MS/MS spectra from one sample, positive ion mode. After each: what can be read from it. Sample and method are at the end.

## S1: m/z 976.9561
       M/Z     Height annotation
  677.6797       1000 C45H89O3+
  591.5715        328 C39H75O3+
  703.6949        302 C47H91O3+
  959.9366        186 C63H123O5+ (NH3 lost)
  675.6616        156 C45H87O3+
  563.5388        105 C37H71O3+
  647.6288         84 C43H83O3+
  689.6429         82
  705.7022         77
  605.5482         68
  619.5997         52 C41H79O3+
  649.6416         51
   88.1147         45
  731.7313         44 C49H95O3+
What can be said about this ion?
Ion formula probably C63H126NO5+. RT 12.3 min.

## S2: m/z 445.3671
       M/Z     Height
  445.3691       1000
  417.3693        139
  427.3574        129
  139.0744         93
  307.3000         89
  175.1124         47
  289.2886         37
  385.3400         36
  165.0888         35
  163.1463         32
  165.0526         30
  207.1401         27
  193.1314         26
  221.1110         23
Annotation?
Composition C29H49O3+; not identified further. RT 11.0 min.

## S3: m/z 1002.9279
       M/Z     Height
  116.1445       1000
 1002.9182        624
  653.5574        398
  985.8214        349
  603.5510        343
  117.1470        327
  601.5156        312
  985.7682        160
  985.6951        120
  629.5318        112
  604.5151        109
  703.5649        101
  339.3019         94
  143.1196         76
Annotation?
Ion formula probably C64H122NO6+. The selected precursor is its M+2 isotope peak. RT 10.7 min.

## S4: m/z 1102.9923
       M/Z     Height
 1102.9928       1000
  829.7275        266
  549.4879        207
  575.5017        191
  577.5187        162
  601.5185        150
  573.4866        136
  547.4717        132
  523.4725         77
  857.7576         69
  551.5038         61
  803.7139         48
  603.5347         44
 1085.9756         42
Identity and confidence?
Ion formula probably C69H132NO8+. RT 11.0 min.

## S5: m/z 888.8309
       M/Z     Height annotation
  603.5333       1000 C39H71O4+
  589.5137        715
  601.5179        339
  591.5310        313 C38H71O4+
  575.5041        225 C37H67O4+
  871.7299        169
  631.5697        147 C41H75O4+
  577.5096        103 C36H67NO4+•
  615.4902         91
  871.7835         72
  591.5668         71 C39H75O3+
  615.5233         59
  605.5461         46 C39H73O4+
  547.4662         41
Annotation?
Ion formula probably C57H110NO5+. RT 11.2 min.

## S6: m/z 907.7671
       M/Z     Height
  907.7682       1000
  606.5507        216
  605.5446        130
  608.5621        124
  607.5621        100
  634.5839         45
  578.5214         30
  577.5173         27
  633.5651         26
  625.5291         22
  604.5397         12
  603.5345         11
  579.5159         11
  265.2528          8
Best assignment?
Ion formula probably C59H103O6+. Another ion of the same compound would help confirm this. RT 11.6 min.

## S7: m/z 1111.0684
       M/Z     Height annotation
 1111.0562       1000
  854.8293        456 C57H108NO3+
  828.8171        413 C55H106NO3+
  856.8590        389
  854.8523        170 C54H112NO5+
  756.7390        131 C47H98NO5+
  826.7903        122
  743.6892        118 C49H91O4+
  756.7090        113
  882.8631        103 C59H112NO3+
  830.8347         85 C55H108NO3+
  600.6068         79
  882.8328         72 C58H108NO4+
  770.7387         71 C51H96NO3+
Annotation?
Ion formula probably C73H140NO5+. RT 11.7 min.
Chance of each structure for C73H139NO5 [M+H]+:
CCCCCCCCCCCCCCCCCCCCCCCCC=CC(O)C(CO)NC(=O)CCCCCCCCCCCC=CCC=CCCCCCCCCCCCOC(=O)CCCCCCCCCCCCCCC, p=0.07
CCCCCCCCCCCCCCCCCCCCCCC=CC(O)C(CO)NC(=O)CCCCCCCCCCCCCC=CCC=CCCCCCCCCCCCOC(=O)CCCCCCCCCCCCCCC, p=0.07
CCCCCCCCCCCCCCCCCCCCC=CC(O)C(CO)NC(=O)CCCCCCCCCCCCCCCC=CCC=CCCCCCCCCCCCOC(=O)CCCCCCCCCCCCCCC, p=0.05
CCCCCCCCCCCCCCCCC=CC(O)C(CO)NC(=O)CCCCCCCCCCCCCCCCCCCC=CCC=CCCCCCCCCCCCOC(=O)CCCCCCCCCCCCCCC, p=0.05
CCCCCCCCCCCCCCCCCCC=CC(O)C(CO)NC(=O)CCCCCCCCCCCCCCCCCC=CCC=CCCCCCCCCCCCOC(=O)CCCCCCCCCCCCCCC, p=0.04
other, p=0.72

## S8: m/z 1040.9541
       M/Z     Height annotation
 1040.9532       1000 C67H126NO6+ precursor
  741.6724        199 C49H89O4+
  743.6870        124 C49H91O4+
  629.5482         73 C41H73O4+
 1023.9293         72 C67H123O6+ (NH3 lost)
  713.6414         60 C47H85O4+
  601.5186         59 C39H69O4+
  715.6592         41 C47H87O4+
  603.5306         38 C39H71O4+
  657.5770         35 C43H77O4+
  631.5640         32 C41H75O4+
  685.6116         26 C45H81O4+
  687.6274         13 C45H83O4+
  659.5966         11 C43H79O4+
Annotation?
Ion formula probably C67H126NO6+. RT 11.5 min.

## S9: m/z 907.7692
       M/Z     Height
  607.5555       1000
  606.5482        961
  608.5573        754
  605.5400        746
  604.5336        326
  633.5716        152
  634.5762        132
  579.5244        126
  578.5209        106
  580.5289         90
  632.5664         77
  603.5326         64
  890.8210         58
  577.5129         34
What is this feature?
Ion formula probably C57H104NaO6+. Another ion of the same compound would help confirm this. RT 10.8 min.

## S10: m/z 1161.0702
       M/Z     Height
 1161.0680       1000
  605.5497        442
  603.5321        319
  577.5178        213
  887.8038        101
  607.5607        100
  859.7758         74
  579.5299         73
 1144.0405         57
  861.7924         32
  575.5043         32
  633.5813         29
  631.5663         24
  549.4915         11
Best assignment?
Ion formula probably C73H142NO8+. RT 11.7 min.

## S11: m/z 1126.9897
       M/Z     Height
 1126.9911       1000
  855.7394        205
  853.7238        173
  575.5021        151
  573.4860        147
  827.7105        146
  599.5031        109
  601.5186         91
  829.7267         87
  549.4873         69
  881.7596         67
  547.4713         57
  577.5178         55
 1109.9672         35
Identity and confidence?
Ion formula probably C71H132NO8+. RT 10.9 min.

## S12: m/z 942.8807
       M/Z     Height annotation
  942.8784       1000 C61H116NO5+ precursor
  645.6158        554 C43H81O3+
  643.5971        319
  925.8520        220 C61H113O5+ (NH3 lost)
  671.6327        200 C45H83O3+
  669.6207        135 C45H81O3+
  601.5134         51
  573.4839         36 C37H65O4+
  591.5682         30 C39H75O3+
  575.4985         28
  641.5908         27 C43H77O3+
  655.5617         24
  647.6322         18
  673.6515         18
What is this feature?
Ion formula probably C61H116NO5+. RT 11.2 min.

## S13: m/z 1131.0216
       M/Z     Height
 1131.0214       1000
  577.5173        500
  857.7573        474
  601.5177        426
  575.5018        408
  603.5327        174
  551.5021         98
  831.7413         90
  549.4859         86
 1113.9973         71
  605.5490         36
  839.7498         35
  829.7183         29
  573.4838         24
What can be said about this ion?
C71H136NO8+; most likely C71H132O8 as [M+NH4]+. No structure assigned. Some main peaks are unassigned, so the spectrum may be mixed. RT 11.2 min.

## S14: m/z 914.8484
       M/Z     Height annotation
  914.8486       1000 C59H112NO5+ precursor
  601.5172        819 C39H69O4+
  629.5493        577 C41H73O4+
  575.5004        234 C37H67O4+
  603.5323        205 C39H71O4+
  631.5646        203 C41H75O4+
  657.5750        184
  897.8201         76 C59H109O5+ (NH3 lost)
  573.4896         70 C37H65O4+
  547.4716         67 C35H63O4+
  565.5532         65 C37H73O3+
  577.5191         64 C37H69O4+
  617.5670         41
  593.5869         37 C39H77O3+
Which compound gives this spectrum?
Ion formula probably C59H112NO5+. RT 11.1 min.

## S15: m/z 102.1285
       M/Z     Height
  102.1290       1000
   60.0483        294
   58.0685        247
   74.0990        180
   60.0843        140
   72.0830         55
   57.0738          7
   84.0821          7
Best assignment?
Ion formula probably C6H16N+. RT 11.7 min.

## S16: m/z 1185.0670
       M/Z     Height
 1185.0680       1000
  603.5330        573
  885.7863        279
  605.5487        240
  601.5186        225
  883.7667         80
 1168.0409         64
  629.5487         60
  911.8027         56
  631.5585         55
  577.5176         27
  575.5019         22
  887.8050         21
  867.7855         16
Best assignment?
Ion formula probably C75H140NO8+. The selected precursor is its M+2 isotope peak. RT 11.4 min.

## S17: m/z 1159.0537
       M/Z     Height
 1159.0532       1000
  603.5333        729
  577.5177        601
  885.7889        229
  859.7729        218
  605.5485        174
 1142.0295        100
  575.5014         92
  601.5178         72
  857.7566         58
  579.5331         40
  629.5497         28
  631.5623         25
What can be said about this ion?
Composition C73H140NO8+; not identified further. RT 11.4 min.

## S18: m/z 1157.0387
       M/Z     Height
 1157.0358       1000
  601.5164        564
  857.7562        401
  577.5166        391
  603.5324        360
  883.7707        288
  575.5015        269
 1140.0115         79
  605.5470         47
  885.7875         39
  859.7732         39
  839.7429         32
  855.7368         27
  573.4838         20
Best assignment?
C73H138NO8+; most likely C73H134O8 as [M+NH4]+. No structure assigned. RT 11.2 min.

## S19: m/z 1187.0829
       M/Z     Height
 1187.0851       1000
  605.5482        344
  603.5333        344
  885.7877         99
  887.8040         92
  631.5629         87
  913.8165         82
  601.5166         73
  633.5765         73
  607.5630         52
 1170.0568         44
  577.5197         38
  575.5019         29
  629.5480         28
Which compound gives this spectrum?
Ion formula probably C75H144NO8+. RT 11.7 min.

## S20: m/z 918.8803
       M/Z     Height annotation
  619.6010       1000 C41H79O3+
  918.8774        587 C59H116NO5+ precursor
  645.6171        449 C43H81O3+
  647.6325        251 C43H83O3+
  901.8551        173 C59H113O5+ (NH3 lost)
  673.6471        171 C45H85O3+
  591.5694        150 C39H75O3+
  603.5327         63
  577.5190         63 C37H69O4+
  549.4858         61 C35H65O4+
  563.5398         54 C37H71O3+
  631.5640         54
  589.5529         53 C39H73O3+
  617.5833         34
Identity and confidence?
Ion formula probably C59H116NO5+. RT 11.3 min.

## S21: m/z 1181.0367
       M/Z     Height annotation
 1181.0352       1000 C75H138NO8+ precursor
  881.7557        679 C57H101O6+
  601.5165        273
  883.7709        232 C57H103O6+
  599.5013        217
  603.5326        186
  907.7714         56 C59H103O6+
  863.7389         43 C53H99O8+
  879.7401         35 C57H99O6+
 1164.0106         31 C75H135O8+ (NH3 lost)
  605.5444         31
  577.5167         21
  627.5325         20
  261.2196         18
Annotation?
Ion formula probably C75H138NO8+. RT 11.1 min.

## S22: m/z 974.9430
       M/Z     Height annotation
  675.6600       1000 C45H87O3+
  974.9286        712
  603.5301        115
  677.6757        110 C45H89O3+
  701.6760        104 C47H89O3+
  957.9202         82 C63H121O5+ (NH3 lost)
  589.5505         62
  673.6482         56 C45H85O3+
   88.1138         44
  703.6926         32
  647.6328         21
Identity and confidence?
Ion formula probably C63H124NO5+. RT 12.0 min.

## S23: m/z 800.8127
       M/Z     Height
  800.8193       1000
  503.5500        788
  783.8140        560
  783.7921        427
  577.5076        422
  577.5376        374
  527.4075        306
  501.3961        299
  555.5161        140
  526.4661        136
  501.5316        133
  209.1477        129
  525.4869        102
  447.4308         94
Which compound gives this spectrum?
Precursor loses NH3 to 783.7921. No formula scored well. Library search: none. RT 11.9 min.

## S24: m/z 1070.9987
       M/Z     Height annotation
 1071.0045       1000 C69H132NO6+ precursor
  771.7192        229 C51H95O4+
  773.7369        160 C51H97O4+
  601.5172         95 C39H69O4+
  603.5339         43 C39H71O4+
 1053.9738         36 C69H129O6+ (NH3 lost)
  685.6132         34 C45H81O4+
  629.5466         31 C41H73O4+
  687.6284         30 C45H83O4+
  657.5784         23 C43H77O4+
  745.7029         21 C49H93O4+
  743.6963         19 C49H91O4+
  797.7308         16
  575.4998         15
Identity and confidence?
Ion formula probably C69H132NO6+. RT 12.1 min.

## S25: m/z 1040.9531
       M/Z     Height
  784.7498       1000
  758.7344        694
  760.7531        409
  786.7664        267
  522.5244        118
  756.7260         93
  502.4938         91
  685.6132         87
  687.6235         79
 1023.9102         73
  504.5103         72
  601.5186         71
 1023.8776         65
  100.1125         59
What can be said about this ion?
Low-mass fragments fit 100.1125 C6H14N+. No formula scored well. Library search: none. RT 11.1 min.

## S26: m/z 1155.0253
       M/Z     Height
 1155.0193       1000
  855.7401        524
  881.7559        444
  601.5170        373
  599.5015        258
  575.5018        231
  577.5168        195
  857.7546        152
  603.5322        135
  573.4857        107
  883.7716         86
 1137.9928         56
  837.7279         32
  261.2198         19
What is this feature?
Tentatively CCCCCC=CCC=CCCCCCCCC(=O)OCC(COC(=O)CCCCCCCC=CCC=CCCCCC)OC(=O)CCCCCC(CCCCCCCCCCC)OC(=O)CCCCCCCCCCCCCCC or a related isomer (C73H132O8, [M+NH4]+). RT 11.1 min.

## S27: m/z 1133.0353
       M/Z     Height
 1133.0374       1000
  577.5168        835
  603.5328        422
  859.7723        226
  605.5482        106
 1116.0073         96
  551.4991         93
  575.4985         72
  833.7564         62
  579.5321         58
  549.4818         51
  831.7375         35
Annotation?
Composition C71H138NO8+; not identified further. Some main peaks are unassigned, so the spectrum may be mixed. RT 11.4 min.

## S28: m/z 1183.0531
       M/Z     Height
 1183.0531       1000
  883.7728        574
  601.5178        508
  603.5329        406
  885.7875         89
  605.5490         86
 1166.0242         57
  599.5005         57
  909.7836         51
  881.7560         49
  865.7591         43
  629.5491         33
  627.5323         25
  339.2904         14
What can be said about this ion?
C75H140NO8+; most likely C75H136O8 as [M+NH4]+. No structure assigned. RT 11.3 min.

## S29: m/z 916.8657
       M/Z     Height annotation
  916.8623       1000 C59H114NO5+ precursor
  619.6002        825 C41H79O3+
  617.5850        816 C41H77O3+
  645.6147        342 C43H81O3+
  899.8344        271
  643.6005        241 C43H79O3+
  671.6310        141 C45H83O3+
  589.5568         97 C39H73O3+
  601.5167         96
  591.5679         81 C39H75O3+
  629.5457         73
  603.5302         66 C39H71O4+
  575.5006         58 C37H67O4+
  547.4736         39 C35H63O4+
What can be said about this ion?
Ion formula probably C59H114NO5+. Likely class: Glycerolipids. RT 11.2 min.

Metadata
Species: Homo sapiens
This injection: material: white adipose tissue; treatment: vehicle control (untreated); method: positive ion mode
Study: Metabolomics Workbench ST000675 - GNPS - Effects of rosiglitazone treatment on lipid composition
